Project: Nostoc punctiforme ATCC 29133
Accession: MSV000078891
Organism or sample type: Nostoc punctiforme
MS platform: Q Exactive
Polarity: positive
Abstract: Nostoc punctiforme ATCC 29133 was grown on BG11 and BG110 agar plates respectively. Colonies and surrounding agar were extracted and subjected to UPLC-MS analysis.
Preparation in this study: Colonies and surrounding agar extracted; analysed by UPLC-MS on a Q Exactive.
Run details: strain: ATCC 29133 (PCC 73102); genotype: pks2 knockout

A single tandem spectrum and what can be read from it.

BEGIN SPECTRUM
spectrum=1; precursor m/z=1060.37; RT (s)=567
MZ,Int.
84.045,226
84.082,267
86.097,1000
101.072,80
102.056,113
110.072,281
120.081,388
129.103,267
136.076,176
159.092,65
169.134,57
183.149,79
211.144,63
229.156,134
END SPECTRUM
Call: By mass alone: 159.092 C10H11N2+, 136.076 C8H10NO+, 110.072 C5H8N3+, 102.056 C4H8NO2+, 101.072 C4H9N2O+, 86.097 C5H12N+, 84.082 C5H10N+, 84.045 C4H6NO+.
